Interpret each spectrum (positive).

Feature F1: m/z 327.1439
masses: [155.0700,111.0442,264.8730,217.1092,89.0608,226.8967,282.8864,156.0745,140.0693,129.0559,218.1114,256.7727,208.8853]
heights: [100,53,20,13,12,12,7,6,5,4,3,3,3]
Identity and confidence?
Small ions: 111.0442 C6H7O2+. Ranked ion formulas (unconfirmed): C16H23O7+, score 0.28. It comes off at 11.9 min.

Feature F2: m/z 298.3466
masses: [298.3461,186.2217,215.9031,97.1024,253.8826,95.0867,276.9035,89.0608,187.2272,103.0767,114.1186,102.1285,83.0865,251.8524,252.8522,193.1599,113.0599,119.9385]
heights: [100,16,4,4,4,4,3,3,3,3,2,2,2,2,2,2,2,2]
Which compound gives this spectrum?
Ion formula C20H44N+; adduct and structure open. It comes off at 11.8 min.

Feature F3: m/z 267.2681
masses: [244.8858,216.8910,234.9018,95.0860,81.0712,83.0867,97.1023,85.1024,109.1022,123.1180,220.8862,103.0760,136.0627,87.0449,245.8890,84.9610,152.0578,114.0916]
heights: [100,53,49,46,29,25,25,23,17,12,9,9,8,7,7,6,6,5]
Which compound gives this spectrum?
Ion formula C18H35O+; adduct and structure open. Much of the strong signal is not assigned to this ion. It comes off at 11.8 min.

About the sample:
Instrument: Q Exactive
Study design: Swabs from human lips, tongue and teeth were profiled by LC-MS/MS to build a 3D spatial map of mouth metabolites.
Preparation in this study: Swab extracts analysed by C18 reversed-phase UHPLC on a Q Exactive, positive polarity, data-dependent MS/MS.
Run type: standard
Method: C18 RP-UHPLC, Q Exactive, positive mode
Title: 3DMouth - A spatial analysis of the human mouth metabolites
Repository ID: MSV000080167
